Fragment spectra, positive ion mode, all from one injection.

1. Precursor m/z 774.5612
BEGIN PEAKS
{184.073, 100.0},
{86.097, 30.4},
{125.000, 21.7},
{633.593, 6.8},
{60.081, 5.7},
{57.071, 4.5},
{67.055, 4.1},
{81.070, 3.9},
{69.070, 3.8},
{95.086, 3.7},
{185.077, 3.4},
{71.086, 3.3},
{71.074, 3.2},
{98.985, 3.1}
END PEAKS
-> C42H81NO9P+; most likely C42H80NO9P as [M+H]+. No structure assigned. Likely class: Glycerophospholipids. tR 3.5 min.
Peak formulas, by exact mass: 184.073 = C5H15NO4P+ | 125.000 = C2H6O4P+ | 86.097 = C5H12N+ | 67.055 = C5H7+ | 60.081 = C3H10N+ | 57.071 = C4H9+

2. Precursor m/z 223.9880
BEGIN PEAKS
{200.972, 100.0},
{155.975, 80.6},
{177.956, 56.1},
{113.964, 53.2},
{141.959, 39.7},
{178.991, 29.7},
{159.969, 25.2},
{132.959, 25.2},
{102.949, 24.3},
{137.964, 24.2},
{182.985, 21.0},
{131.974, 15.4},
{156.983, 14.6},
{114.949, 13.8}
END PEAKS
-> Likely inorganic or metal-containing ion. tR 3.6 min.

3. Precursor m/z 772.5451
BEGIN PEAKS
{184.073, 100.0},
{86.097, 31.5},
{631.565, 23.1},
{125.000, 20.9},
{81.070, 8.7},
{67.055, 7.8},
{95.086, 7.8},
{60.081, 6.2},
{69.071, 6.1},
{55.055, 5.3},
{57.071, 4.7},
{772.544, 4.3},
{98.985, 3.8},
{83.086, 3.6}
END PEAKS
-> Low-mass fragments fit 95.086 C7H11+, 86.097 C5H12N+, 81.070 C6H9+, 69.071 C5H9+, 67.055 C5H7+, 60.081 C3H10N+, 55.055 C4H7+. No formula scored well. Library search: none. tR 3.5 min.

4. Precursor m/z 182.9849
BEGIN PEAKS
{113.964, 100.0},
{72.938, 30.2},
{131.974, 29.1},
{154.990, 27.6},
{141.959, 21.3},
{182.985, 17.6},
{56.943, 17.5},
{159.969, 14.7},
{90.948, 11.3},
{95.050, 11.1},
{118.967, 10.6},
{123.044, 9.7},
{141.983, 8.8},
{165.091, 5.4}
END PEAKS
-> Mass differences fit CO to 154.990. No formula scored well. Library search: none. tR 3.3 min.

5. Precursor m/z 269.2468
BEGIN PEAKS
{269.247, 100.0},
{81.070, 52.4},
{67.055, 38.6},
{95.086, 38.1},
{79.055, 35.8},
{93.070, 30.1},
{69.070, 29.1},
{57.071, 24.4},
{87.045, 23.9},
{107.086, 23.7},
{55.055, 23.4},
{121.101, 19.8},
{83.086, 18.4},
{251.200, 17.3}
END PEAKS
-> Ranked ion formulas (unconfirmed): C17H33O2+ (score 0.89, explains 96%). Assuming C17H33O2+: fragments: 121.101 C9H13+, 107.086 C8H11+, 95.086 C7H11+, 93.070 C7H9+, 87.045 C4H7O2+, 83.086 C6H11+, 81.070 C6H9+, 79.055 C6H7+, 69.070 C5H9+, 67.055 C5H7+, 57.071 C4H9+, 55.055 C4H7+. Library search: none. tR 3.2 min.

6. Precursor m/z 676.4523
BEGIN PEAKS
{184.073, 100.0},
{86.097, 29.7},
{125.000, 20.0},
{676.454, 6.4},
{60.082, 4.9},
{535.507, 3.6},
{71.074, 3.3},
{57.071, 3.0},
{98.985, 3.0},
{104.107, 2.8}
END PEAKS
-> Tentative composition C35H67NO9P+. tR 3.1 min.
Peak formulas, by exact mass: 676.454 = C35H67NO9P+ precursor | 184.073 = C5H15NO4P+ | 125.000 = C2H6O4P+ | 86.097 = C5H12N+ | 60.082 = C3H10N+

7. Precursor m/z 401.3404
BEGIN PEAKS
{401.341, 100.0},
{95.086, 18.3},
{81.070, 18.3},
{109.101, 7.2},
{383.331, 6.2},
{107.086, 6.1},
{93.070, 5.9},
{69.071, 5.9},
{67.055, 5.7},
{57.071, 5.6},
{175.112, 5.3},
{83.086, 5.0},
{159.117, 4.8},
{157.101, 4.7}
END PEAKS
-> Tentatively 7-Oxocholesterol, CC(C)CCCC(C)C1CCC2C3C(=O)C=C4CC(O)CCC4(C)C3CCC12C or a related isomer (C27H44O2, [M+H]+). tR 3.4 min.
Peak formulas, by exact mass: 401.341 = C27H45O2+ precursor | 383.331 = C27H43O+ | 175.112 = C12H15O+ | 159.117 = C12H15+ | 157.101 = C12H13+ | 109.101 = C8H13+ | 107.086 = C8H11+ | 95.086 = C7H11+ | 93.070 = C7H9+ | 83.086 = C6H11+ | 81.070 = C6H9+ | 69.071 = C5H9+ | 67.055 = C5H7+ | 57.071 = C4H9+

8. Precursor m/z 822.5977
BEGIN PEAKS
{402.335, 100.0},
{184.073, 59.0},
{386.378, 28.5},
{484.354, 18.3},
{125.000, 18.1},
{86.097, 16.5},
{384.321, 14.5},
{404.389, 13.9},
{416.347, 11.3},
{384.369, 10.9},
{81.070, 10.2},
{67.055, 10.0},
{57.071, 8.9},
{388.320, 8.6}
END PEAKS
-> The ion is C47H85NO8P+. Likely class: Glycerophospholipids. A better scan would help confirm this. tR 3.4 min.
Peak formulas, by exact mass: 404.389 = C27H50NO+ | 386.378 = C27H48N+ | 184.073 = C5H15NO4P+ | 125.000 = C2H6O4P+ | 86.097 = C5H12N+ | 81.070 = C6H9+ | 67.055 = C5H7+ | 57.071 = C4H9+

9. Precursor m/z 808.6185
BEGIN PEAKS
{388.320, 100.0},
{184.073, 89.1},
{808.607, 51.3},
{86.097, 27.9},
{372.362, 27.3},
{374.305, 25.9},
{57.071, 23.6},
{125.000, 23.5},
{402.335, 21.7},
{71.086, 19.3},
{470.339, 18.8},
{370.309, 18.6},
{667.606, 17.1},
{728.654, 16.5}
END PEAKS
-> Tentative composition C47H87NO7P+. Another ion of the same compound would help confirm this. tR 3.3 min.
Peak formulas, by exact mass: 728.654 = C47H86NO4+ | 667.606 = C45H79O3+ | 374.305 = C24H40NO2+ | 372.362 = C26H46N+ | 184.073 = C5H15NO4P+ | 125.000 = C2H6O4P+ | 86.097 = C5H12N+ | 71.086 = C5H11+ | 57.071 = C4H9+

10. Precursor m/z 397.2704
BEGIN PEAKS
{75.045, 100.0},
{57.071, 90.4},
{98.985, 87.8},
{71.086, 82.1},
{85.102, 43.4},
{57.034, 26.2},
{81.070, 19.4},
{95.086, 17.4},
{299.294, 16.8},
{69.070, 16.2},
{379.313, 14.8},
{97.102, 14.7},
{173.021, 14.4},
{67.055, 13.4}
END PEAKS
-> Tentatively the lipid LPA O-16:0 (C19H41O6P, [M+H]+). tR 3.2 min.
Peak formulas, by exact mass: 299.294 = C19H39O2+ | 173.021 = C3H10O6P+ | 98.985 = H4O4P+ | 97.102 = C7H13+ | 95.086 = C7H11+ | 85.102 = C6H13+ | 81.070 = C6H9+ | 75.045 = C3H7O2+ | 71.086 = C5H11+ | 69.070 = C5H9+ | 67.055 = C5H7+ | 57.071 = C4H9+ | 57.034 = C3H5O+

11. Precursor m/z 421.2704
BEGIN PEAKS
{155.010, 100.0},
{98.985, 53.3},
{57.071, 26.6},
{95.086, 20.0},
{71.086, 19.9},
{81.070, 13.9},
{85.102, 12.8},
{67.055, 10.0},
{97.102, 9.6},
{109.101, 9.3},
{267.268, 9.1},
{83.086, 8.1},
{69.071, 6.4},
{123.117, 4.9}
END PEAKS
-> Tentative composition C21H42O6P+. Likely class: Glycerophospholipids. tR 3.6 min.
Peak formulas, by exact mass: 267.268 = C18H35O+ | 155.010 = C3H8O5P+ | 123.117 = C9H15+ | 109.101 = C8H13+ | 98.985 = H4O4P+ | 97.102 = C7H13+ | 95.086 = C7H11+ | 85.102 = C6H13+ | 83.086 = C6H11+ | 81.070 = C6H9+ | 71.086 = C5H11+ | 69.071 = C5H9+ | 67.055 = C5H7+ | 57.071 = C4H9+
Chance of each structure for C21H41O6P [M+H]+: CPA(18:0/0:0), CCCCCCCCCCCCCCCCCC(=O)OCC1COP(=O)(O)O1: 41% | other: 59%

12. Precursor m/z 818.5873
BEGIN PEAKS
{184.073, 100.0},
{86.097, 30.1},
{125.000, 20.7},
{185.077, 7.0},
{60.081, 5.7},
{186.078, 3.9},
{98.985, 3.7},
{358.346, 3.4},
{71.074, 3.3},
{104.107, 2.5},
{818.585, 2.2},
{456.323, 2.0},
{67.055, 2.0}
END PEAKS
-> Tentatively the lipid PC 36:2;O2 (C44H84NO10P, [M+H]+). tR 3.4 min.
Peak formulas, by exact mass: 818.585 = C44H85NO10P+ precursor | 184.073 = C5H15NO4P+ | 125.000 = C2H6O4P+ | 86.097 = C5H12N+ | 60.081 = C3H10N+

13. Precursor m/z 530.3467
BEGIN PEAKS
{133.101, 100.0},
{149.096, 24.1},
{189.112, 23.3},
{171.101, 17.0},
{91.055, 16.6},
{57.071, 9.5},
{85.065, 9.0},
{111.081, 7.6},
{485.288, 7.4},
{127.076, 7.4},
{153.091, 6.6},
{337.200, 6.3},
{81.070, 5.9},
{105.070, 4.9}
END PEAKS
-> C31H48NO6+; most likely C31H44O6 as [M+NH4]+. No structure assigned. Likely class: Benzene and substituted derivatives. tR 3.2 min.
Peak formulas, by exact mass: 337.200 = C19H29O5+ | 189.112 = C9H17O4+ | 171.101 = C9H15O3+ | 153.091 = C9H13O2+ | 149.096 = C10H13O+ | 133.101 = C10H13+ | 127.076 = C7H11O2+ | 111.081 = C7H11O+ | 105.070 = C8H9+ | 91.055 = C7H7+ | 85.065 = C5H9O+ | 81.070 = C6H9+ | 57.071 = C4H9+

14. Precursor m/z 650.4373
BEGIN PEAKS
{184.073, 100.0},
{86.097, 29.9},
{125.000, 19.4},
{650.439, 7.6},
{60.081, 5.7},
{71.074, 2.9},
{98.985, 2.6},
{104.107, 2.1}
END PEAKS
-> Probably PC 25:1;O, C33H65NO9P, as [M]+. tR 3.1 min.
Peak formulas, by exact mass: 650.439 = C33H65NO9P+ precursor | 184.073 = C5H15NO4P+ | 125.000 = C2H6O4P+ | 86.097 = C5H12N+ | 60.081 = C3H10N+

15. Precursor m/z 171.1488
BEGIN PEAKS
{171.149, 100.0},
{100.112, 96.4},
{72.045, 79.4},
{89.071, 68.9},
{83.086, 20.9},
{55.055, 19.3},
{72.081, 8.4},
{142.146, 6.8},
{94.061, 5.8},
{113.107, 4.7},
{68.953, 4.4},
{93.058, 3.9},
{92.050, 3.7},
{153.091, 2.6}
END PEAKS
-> C9H19N2O+; most likely C9H18N2O as [M+H]+. No structure assigned. tR 3.5 min.
Peak formulas, by exact mass: 171.149 = C9H19N2O+ precursor | 113.107 = C6H13N2+ | 100.112 = C6H14N+ | 89.071 = C3H9N2O+ | 83.086 = C6H11+ | 72.081 = C4H10N+ | 72.045 = C3H6NO+ | 55.055 = C4H7+

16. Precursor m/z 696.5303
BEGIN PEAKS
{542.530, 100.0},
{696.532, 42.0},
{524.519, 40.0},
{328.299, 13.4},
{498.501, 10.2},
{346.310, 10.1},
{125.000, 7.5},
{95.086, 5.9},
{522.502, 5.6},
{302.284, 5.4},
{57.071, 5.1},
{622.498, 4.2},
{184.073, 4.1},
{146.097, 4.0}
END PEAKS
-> Low-mass fragments fit 95.086 C7H11+, 57.071 C4H9+. Ranked ion formulas (unconfirmed): C40H75NO6P+ (score 0.43, explains 100%). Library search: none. tR 3.6 min.

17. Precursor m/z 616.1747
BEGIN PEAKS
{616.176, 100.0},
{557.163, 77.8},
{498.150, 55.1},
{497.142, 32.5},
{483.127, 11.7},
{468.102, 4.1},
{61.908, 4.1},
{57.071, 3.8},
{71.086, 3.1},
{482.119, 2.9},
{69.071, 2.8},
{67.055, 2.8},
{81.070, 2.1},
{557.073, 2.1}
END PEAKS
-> Ranked ion formulas (unconfirmed): C40H26NO6+ (score 0.08, explains 88%). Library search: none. tR 3.6 min.

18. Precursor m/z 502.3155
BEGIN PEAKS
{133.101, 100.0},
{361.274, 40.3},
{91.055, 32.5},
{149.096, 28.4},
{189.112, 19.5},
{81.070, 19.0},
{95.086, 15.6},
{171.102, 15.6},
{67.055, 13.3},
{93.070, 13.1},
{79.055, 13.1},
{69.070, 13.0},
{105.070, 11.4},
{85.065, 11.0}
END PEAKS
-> [M+NH4]+ of C29H40O6, probably CCCc1ccc(C2OC(C(O)CO)C3OC(c4ccc(CCC)cc4)OC(CCC)C3O2)cc1. tR 3.2 min.
Peak formulas, by exact mass: 361.274 = C23H37O3+ | 189.112 = C9H17O4+ | 171.102 = C9H15O3+ | 149.096 = C10H13O+ | 133.101 = C10H13+ | 105.070 = C8H9+ | 95.086 = C7H11+ | 93.070 = C7H9+ | 91.055 = C7H7+ benzyl/tropylium | 85.065 = C5H9O+ | 81.070 = C6H9+ | 79.055 = C6H7+ | 69.070 = C5H9+ | 67.055 = C5H7+
Chance of each structure for C29H40O6 [M+NH4]+: CCCc1ccc(C2OC(C(O)CO)C3OC(c4ccc(CCC)cc4)OC(CCC)C3O2)cc1: 74% | other: 26%

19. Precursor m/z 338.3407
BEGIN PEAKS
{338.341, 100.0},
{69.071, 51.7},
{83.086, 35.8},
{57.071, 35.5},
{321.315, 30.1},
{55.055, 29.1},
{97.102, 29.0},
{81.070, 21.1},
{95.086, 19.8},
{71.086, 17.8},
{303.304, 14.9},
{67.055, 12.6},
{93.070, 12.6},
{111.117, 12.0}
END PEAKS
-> C22H44NO+; most likely C22H43NO as [M+H]+. No structure assigned. Likely class: Fatty Acyls. tR 3.6 min.
Peak formulas, by exact mass: 338.341 = C22H44NO+ precursor | 321.315 = C22H41O+ | 303.304 = C22H39+ | 111.117 = C8H15+ | 97.102 = C7H13+ | 95.086 = C7H11+ | 93.070 = C7H9+ | 83.086 = C6H11+ | 81.070 = C6H9+ | 71.086 = C5H11+ | 69.071 = C5H9+ | 67.055 = C5H7+ | 57.071 = C4H9+ | 55.055 = C4H7+

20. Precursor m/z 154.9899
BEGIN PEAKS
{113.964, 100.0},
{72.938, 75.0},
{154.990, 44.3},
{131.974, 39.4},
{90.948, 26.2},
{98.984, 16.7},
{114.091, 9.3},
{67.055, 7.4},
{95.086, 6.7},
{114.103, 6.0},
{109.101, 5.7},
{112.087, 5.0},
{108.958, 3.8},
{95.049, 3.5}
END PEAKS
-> Likely inorganic or metal-containing ion. tR 3.5 min.

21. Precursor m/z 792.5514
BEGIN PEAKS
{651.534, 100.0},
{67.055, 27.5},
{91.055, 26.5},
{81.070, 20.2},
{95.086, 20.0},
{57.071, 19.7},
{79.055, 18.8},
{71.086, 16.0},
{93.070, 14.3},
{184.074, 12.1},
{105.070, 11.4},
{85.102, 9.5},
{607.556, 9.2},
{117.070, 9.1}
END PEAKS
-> The ion is C45H79NO8P+. Likely class: Glycerophospholipids. tR 3.7 min.
Peak formulas, by exact mass: 184.074 = C5H15NO4P+ | 117.070 = C9H9+ | 105.070 = C8H9+ | 95.086 = C7H11+ | 93.070 = C7H9+ | 91.055 = C7H7+ | 85.102 = C6H13+ | 81.070 = C6H9+ | 79.055 = C6H7+ | 71.086 = C5H11+ | 67.055 = C5H7+ | 57.071 = C4H9+

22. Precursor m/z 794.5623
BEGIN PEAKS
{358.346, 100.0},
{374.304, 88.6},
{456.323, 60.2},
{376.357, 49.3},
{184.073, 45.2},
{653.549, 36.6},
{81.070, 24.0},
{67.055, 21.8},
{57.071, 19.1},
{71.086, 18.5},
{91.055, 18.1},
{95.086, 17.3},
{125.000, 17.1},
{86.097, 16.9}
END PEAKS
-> Tentative composition C45H79NO8P+. What was isolated is the M+2 isotope of that ion. tR 3.2 min.

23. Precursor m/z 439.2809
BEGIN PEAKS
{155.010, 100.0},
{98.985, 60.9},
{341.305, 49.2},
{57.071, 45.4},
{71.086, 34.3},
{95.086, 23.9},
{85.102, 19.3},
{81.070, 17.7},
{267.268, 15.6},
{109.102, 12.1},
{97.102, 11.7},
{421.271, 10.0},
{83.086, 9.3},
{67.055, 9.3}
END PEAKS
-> Tentatively the lipid LPA 18:0 (C21H43O7P, [M+H]+). tR 3.4 min.
Peak formulas, by exact mass: 421.271 = C21H42O6P+ | 341.305 = C21H41O3+ | 267.268 = C18H35O+ | 155.010 = C3H8O5P+ | 109.102 = C8H13+ | 98.985 = H4O4P+ | 97.102 = C7H13+ | 95.086 = C7H11+ | 85.102 = C6H13+ | 83.086 = C6H11+ | 81.070 = C6H9+ | 71.086 = C5H11+ | 67.055 = C5H7+ | 57.071 = C4H9+

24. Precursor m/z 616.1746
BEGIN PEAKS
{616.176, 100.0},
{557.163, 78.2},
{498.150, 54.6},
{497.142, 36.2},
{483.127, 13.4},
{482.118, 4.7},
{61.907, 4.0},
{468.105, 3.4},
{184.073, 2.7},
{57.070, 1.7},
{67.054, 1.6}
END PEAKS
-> Ranked ion formulas (unconfirmed): C40H26NO6+ (score 0.09, explains 93%). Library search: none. tR 3.2 min.

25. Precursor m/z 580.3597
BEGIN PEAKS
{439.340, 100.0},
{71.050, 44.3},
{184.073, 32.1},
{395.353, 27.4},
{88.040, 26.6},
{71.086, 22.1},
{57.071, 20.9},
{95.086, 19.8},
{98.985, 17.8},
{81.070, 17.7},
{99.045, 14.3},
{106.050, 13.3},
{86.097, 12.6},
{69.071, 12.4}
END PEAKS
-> The ion is C28H55NO9P+. Likely class: Glycerophospholipids. tR 3.1 min.
Peak formulas, by exact mass: 395.353 = C25H47O3+ | 184.073 = C5H15NO4P+ | 106.050 = C3H8NO3+ | 99.045 = C5H7O2+ | 98.985 = H4O4P+ | 95.086 = C7H11+ | 88.040 = C3H6NO2+ | 86.097 = C5H12N+ | 81.070 = C6H9+ | 71.086 = C5H11+ | 71.050 = C4H7O+ | 69.071 = C5H9+ | 57.071 = C4H9+

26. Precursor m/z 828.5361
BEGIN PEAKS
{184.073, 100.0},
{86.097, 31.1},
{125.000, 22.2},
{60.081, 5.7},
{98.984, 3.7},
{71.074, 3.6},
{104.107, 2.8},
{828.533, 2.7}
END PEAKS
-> Tentative composition C44H79NO11P+. Likely class: Glycerophospholipids. tR 3.3 min.
Peak formulas, by exact mass: 828.533 = C44H79NO11P+ precursor | 184.073 = C5H15NO4P+ | 125.000 = C2H6O4P+ | 86.097 = C5H12N+ | 60.081 = C3H10N+

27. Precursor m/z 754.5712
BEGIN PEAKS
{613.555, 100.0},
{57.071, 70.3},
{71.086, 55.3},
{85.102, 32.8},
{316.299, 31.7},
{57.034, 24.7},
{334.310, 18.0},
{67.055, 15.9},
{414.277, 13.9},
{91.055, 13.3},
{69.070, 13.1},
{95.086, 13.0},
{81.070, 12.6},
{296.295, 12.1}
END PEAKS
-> Tentative composition C43H81NO7P+. Likely class: Glycerophospholipids. tR 3.5 min.
Peak formulas, by exact mass: 613.555 = C41H73O3+ | 414.277 = C22H41NO4P+ | 334.310 = C22H40NO+ | 316.299 = C22H38N+ | 296.295 = C19H38NO+ | 95.086 = C7H11+ | 91.055 = C7H7+ | 85.102 = C6H13+ | 81.070 = C6H9+ | 71.086 = C5H11+ | 69.070 = C5H9+ | 67.055 = C5H7+ | 57.071 = C4H9+ | 57.034 = C3H5O+

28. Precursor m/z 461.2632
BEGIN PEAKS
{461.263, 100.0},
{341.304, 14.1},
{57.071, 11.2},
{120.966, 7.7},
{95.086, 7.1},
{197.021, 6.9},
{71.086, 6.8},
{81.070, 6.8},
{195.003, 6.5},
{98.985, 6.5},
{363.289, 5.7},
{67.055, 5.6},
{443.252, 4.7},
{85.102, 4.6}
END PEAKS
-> The ion is C21H43NaO7P+. tR 3.2 min.
Peak formulas, by exact mass: 461.263 = C21H43NaO7P+ precursor | 363.289 = C21H40NaO3+ | 195.003 = C3H9NaO6P+ | 95.086 = C7H11+ | 85.102 = C6H13+ | 81.070 = C6H9+ | 71.086 = C5H11+ | 67.055 = C5H7+ | 57.071 = C4H9+

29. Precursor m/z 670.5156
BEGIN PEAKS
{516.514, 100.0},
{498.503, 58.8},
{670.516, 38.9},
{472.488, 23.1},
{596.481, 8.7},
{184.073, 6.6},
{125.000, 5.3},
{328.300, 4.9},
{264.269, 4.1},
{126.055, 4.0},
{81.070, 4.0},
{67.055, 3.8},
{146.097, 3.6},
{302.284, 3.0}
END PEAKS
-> Ranked ion formulas (unconfirmed): C38H73NO6P+ (score 0.70, explains 100%). Assuming C38H73NO6P+: main product ions: 596.481 C35H67NO4P+, 516.514 C35H66NO+, 498.503 C35H64N+, 472.488 C33H62N+, 328.300 C23H38N+, 264.269 C18H34N+, 184.073 C5H15NO4P+, 125.000 C2H6O4P+. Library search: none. tR 3.5 min.

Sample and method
Acquired on: Q Exactive Plus
Study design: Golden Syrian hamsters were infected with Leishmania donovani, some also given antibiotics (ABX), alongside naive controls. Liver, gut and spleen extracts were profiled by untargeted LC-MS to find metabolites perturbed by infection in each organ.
Run type: pooled QC
Method: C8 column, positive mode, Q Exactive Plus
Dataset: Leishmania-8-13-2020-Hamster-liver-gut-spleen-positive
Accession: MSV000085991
